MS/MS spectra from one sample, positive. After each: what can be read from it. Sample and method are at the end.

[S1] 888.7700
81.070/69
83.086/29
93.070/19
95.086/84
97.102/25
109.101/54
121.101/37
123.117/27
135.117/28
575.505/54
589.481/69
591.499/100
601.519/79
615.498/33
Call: Tentative composition C55H102NO7+. RT = 20.5 min.
Annotated peaks: m/z 81.070 C6H9+; m/z 83.086 C6H11+; m/z 93.070 C7H9+; m/z 95.086 C7H11+; m/z 97.102 C7H13+; m/z 109.101 C8H13+; m/z 121.101 C9H13+; m/z 123.117 C9H15+; m/z 135.117 C10H15+; m/z 575.505 C37H67O4+; m/z 589.481 C37H65O5+; m/z 591.499 C37H67O5+; m/z 601.519 C39H69O4+; m/z 615.498 C39H67O5+

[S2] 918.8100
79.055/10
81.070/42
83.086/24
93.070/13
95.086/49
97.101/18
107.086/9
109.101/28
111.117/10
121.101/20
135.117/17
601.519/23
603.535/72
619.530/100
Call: Tentative composition C57H108NO7+. RT = 20.5 min.
Annotated peaks: m/z 79.055 C6H7+; m/z 81.070 C6H9+; m/z 83.086 C6H11+; m/z 93.070 C7H9+; m/z 95.086 C7H11+; m/z 97.101 C7H13+; m/z 107.086 C8H11+; m/z 109.101 C8H13+; m/z 111.117 C8H15+; m/z 121.101 C9H13+; m/z 135.117 C10H15+; m/z 601.519 C39H69O4+; m/z 603.535 C39H71O4+; m/z 619.530 C39H71O5+

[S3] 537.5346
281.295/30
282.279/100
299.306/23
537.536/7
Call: Tentatively N-[2-(hexadecanoylamino)ethyl]hexadecanamide, CCCCCCCCCCCCCCCC(=O)NCCNC(=O)CCCCCCCCCCCCCCC or a related isomer (C34H68N2O2, [M+H]+). Class: Fatty Acyls. (p = 0.58). RT = 20.5 min.
Possible structures for C34H68N2O2 [M+H]+ (probability): N-[2-(hexadecanoylamino)ethyl]hexadecanamide, CCCCCCCCCCCCCCCC(=O)NCCNC(=O)CCCCCCCCCCCCCCC, p=0.58; 2-hexyl-N-[2-(2-hexyldecanoylamino)ethyl]decanamide, CCCCCCCCC(CCCCCC)C(=O)NCCNC(=O)C(CCCCCC)CCCCCCCC, p=0.04; something else, p=0.38
Annotated peaks: m/z 281.295 C18H37N2+; m/z 282.279 C18H36NO+; m/z 299.306 C18H39N2O+; m/z 537.536 C34H69N2O2+ (precursor)

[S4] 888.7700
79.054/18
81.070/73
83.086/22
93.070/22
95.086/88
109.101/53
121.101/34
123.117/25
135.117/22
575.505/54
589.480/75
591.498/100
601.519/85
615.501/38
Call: Tentative composition C55H102NO7+. RT = 20.5 min.
Annotated peaks: m/z 79.054 C6H7+; m/z 81.070 C6H9+; m/z 83.086 C6H11+; m/z 93.070 C7H9+; m/z 95.086 C7H11+; m/z 109.101 C8H13+; m/z 121.101 C9H13+; m/z 123.117 C9H15+; m/z 135.117 C10H15+; m/z 575.505 C37H67O4+; m/z 589.480 C37H65O5+; m/z 591.498 C37H67O5+; m/z 601.519 C39H69O4+; m/z 615.501 C39H67O5+

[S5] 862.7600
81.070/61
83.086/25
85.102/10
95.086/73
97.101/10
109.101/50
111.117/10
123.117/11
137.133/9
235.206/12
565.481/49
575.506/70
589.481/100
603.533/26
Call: Small ions: 137.133 C10H17+, 123.117 C9H15+, 111.117 C8H15+, 109.101 C8H13+, 97.101 C7H13+, 95.086 C7H11+, 85.102 C6H13+, 83.086 C6H11+, 81.070 C6H9+. No formula scored well. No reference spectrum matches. RT = 20.5 min

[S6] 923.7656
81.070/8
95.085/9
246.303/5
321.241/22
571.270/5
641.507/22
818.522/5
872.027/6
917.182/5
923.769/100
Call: The ion is C57H104NaO7+. This scan alone may not settle the call. RT = 20.5 min

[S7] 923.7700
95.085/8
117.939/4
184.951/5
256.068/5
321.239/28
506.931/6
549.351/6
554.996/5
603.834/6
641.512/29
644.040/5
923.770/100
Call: Tentative composition C57H104NaO7+. RT = 20.6 min.
Annotated peaks: m/z 95.085 C7H11+; m/z 321.239 C18H34NaO3+; m/z 923.770 C57H104NaO7+ (precursor)

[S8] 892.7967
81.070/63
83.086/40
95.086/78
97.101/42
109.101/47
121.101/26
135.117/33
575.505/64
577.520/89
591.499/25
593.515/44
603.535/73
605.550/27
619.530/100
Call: Tentative composition C55H106NO7+. RT = 20.6 min.
Annotated peaks: m/z 81.070 C6H9+; m/z 83.086 C6H11+; m/z 95.086 C7H11+; m/z 97.101 C7H13+; m/z 109.101 C8H13+; m/z 121.101 C9H13+; m/z 135.117 C10H15+; m/z 575.505 C37H67O4+; m/z 577.520 C37H69O4+; m/z 591.499 C37H67O5+; m/z 593.515 C37H69O5+; m/z 603.535 C39H71O4+; m/z 605.550 C39H73O4+; m/z 619.530 C39H71O5+

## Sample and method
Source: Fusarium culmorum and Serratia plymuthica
Instrument: Q-Exactive
Preparation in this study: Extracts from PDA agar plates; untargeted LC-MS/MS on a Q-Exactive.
This injection: treatment: co-culture interaction zone; medium: PDA agar
Project: Fusarium - Serratia Interaction
MassIVE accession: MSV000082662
